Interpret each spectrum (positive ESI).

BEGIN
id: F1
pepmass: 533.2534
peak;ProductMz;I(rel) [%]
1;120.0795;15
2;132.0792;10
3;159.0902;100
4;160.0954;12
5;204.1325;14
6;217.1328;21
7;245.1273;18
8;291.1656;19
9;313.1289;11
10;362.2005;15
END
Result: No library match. No formula scored well. Small ions: 159.0902 C10H11N2+, 132.0792 C9H10N+, 120.0795 C8H10N+. Often a marker: 159.0902 (tryptophan immonium); isomers are possible. Retention time: 3.2 min.

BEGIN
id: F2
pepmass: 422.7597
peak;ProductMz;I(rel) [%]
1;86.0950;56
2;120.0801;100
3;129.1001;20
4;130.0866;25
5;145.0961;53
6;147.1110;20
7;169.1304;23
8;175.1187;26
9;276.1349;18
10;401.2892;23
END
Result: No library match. No formula scored well. Small ions: 147.1110 C6H15N2O2+, 120.0801 C8H10N+, 86.0950 C5H12N+. Often a marker: 120.0801 (phenylalanine immonium), 86.0950 (leucine or isoleucine immonium); isomers are possible. Retention time: 3.3 min.

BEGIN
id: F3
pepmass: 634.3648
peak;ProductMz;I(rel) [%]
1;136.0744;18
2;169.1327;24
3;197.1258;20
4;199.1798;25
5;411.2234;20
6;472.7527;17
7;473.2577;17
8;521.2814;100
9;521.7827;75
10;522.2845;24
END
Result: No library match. No formula scored well. Retention time: 3.2 min.

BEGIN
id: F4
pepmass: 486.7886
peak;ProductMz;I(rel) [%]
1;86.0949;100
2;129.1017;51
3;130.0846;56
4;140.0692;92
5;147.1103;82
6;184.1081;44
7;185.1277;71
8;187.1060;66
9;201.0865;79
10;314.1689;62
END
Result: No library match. No formula scored well. Small ions: 86.0949 C5H12N+. Often a marker: 86.0949 (leucine or isoleucine immonium); isomers are possible. Retention time: 3.3 min.

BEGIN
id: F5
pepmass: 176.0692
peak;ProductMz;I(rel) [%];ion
1;103.0527;14;C8H7+ (loss of C2H3NO2)
2;128.0495;3;
3;130.0637;100;C9H8N+ indolylmethyl (quinolinium)
4;131.0674;10;
END
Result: Likely Indole-3-acetic acid, O=C(O)Cc1c[nH]c2ccccc12 (C10H9NO2, [M+H]+). Class: Indoles and derivatives. Retention time: 3.3 min.
Ranked candidates for C10H9NO2 [M+H]+: 0.71 Indole-3-acetic acid, O=C(O)Cc1c[nH]c2ccccc12; 0.29 other

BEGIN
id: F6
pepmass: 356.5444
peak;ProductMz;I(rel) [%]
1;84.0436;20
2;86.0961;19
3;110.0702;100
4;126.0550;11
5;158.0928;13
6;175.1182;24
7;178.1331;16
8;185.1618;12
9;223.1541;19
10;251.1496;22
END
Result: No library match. No formula scored well. Small ions: 126.0550 C6H8NO2+, 86.0961 C5H12N+, 84.0436 C4H6NO+. Often a marker: 86.0961 (leucine or isoleucine immonium), 84.0436 (glutamate or glutamine fragment); isomers are possible. Retention time: 3.3 min.

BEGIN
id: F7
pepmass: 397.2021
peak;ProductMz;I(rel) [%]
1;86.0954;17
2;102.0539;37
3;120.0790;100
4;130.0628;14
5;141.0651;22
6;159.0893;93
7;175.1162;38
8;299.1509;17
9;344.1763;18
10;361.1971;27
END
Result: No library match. No formula scored well. Small ions: 102.0539 C4H8NO2+, 86.0954 C5H12N+. Often a marker: 86.0954 (leucine or isoleucine immonium); isomers are possible. Retention time: 3.2 min.

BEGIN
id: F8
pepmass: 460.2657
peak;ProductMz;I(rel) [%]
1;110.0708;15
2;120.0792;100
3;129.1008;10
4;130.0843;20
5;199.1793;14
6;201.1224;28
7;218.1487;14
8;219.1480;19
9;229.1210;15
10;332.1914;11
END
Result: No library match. No formula scored well. Small ions: 120.0792 C8H10N+. Often a marker: 120.0792 (phenylalanine immonium); isomers are possible. Retention time: 3.3 min.

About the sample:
Source: Mus musculus
Mass spectrometer: maXis
Sex: female
Health: unhealthy (Salmonella infected)
Material: feces
Method: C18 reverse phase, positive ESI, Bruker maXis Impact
Time: day 15
Extract: 50% methanol
Treatment: Salmonella infection
Study: SEED - Mouse Fecal Samples
Tags: mouse, fecal, CMI, SEED
